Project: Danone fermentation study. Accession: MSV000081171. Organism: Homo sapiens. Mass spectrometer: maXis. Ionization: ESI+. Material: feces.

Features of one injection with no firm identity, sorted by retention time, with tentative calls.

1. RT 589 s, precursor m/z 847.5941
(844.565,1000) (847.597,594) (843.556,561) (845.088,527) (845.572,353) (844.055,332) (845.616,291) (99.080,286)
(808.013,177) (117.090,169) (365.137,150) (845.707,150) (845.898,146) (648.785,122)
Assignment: By mass alone: 99.080 C6H11O+.

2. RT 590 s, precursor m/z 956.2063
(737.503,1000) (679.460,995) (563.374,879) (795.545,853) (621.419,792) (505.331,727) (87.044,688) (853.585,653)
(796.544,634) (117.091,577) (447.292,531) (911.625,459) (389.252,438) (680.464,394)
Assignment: By mass alone: 117.091 C6H13O2+, 87.044 C4H7O2+.

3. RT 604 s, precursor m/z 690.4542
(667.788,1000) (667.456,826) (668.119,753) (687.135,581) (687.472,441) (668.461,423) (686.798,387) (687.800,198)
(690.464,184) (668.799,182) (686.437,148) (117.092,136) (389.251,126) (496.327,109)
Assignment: No annotation.

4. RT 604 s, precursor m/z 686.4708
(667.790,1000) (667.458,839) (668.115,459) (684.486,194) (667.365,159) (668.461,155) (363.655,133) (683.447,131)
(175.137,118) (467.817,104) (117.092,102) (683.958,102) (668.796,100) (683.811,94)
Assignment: Ion formula probably C34H64N5O9+. This scan alone may not settle the call.

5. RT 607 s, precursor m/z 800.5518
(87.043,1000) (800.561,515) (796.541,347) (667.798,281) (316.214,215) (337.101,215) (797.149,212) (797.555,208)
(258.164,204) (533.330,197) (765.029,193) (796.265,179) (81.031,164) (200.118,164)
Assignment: By mass alone: 87.043 C4H7O2+.

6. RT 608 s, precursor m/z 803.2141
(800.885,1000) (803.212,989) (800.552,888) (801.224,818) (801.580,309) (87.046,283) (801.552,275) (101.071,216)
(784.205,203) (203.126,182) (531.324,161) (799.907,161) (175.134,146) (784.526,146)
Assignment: By mass alone: 101.071 C4H9N2O+.

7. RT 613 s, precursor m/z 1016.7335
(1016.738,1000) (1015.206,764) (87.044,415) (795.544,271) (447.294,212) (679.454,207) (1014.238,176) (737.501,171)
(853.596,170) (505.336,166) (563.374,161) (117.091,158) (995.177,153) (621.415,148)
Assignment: By mass alone: 117.091 C6H13O2+, 87.044 C4H7O2+.

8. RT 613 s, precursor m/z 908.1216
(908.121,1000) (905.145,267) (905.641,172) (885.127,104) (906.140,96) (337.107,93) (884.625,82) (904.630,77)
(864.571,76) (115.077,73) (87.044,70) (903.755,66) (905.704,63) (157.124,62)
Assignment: By mass alone: 87.044 C4H7O2+.

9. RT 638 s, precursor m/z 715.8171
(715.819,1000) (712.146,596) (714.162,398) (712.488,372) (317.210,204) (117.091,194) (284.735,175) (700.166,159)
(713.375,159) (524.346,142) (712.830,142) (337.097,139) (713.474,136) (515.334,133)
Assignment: By mass alone: 117.091 C6H13O2+.

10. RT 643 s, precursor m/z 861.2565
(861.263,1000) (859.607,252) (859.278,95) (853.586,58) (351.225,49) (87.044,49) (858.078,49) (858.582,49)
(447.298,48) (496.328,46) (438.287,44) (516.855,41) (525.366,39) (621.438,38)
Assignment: By mass alone: 87.044 C4H7O2+.

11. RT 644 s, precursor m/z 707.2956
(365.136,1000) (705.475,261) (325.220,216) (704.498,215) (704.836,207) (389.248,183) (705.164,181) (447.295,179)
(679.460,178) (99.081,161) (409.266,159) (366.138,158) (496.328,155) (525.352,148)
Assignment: By mass alone: 99.081 C6H11O+.

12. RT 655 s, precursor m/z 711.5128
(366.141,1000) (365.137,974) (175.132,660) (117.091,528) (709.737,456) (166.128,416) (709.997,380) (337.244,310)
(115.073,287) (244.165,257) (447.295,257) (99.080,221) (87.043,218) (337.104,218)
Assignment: By mass alone: 117.091 C6H13O2+.

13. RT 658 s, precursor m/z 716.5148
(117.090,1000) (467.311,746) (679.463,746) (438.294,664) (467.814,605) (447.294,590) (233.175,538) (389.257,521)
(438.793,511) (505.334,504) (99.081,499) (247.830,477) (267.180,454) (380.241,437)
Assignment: By mass alone: 99.081 C6H11O+.

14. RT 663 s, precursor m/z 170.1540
(170.153,1000)(C10H20NO+ precursor) (128.143,403)(C8H18N+ (C2H2O lost)) (129.148,102) (111.117,93)(C8H15+ (C2H5NO lost)) (127.130,33) (148.943,27)
Assignment: Ion C10H20NO+, likely [M+H]+ of C10H19NO; structure open. This scan alone may not settle the call.

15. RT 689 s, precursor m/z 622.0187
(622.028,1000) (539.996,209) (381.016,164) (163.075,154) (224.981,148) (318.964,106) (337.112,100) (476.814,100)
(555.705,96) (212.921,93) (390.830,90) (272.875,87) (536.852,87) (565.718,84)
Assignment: Likely inorganic or metal-containing ion.

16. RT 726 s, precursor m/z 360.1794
(163.075,1000)(C10H11O2+) (105.033,399)(C7H5O+) (164.075,145) (141.024,45) (257.082,45) (111.116,43)(C8H15+) (83.051,37) (151.988,36)
(173.117,34) (297.937,34) (310.099,34) (187.918,33) (234.904,33) (246.995,33)
Assignment: The ion is C20H26NO5+. This scan alone may not settle the call.

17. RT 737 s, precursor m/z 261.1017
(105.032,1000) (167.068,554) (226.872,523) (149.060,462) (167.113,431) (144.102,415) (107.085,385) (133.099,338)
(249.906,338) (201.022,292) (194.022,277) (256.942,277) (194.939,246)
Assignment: By mass alone: 144.102 C7H14NO2+, 107.085 C8H11+.

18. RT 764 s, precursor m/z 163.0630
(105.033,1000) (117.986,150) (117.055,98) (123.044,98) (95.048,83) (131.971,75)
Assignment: By mass alone: 123.044 C7H7O2+.

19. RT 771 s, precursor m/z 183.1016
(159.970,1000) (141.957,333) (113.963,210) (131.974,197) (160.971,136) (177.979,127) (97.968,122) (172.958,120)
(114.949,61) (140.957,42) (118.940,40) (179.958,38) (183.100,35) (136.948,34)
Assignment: Likely inorganic or metal-containing ion.
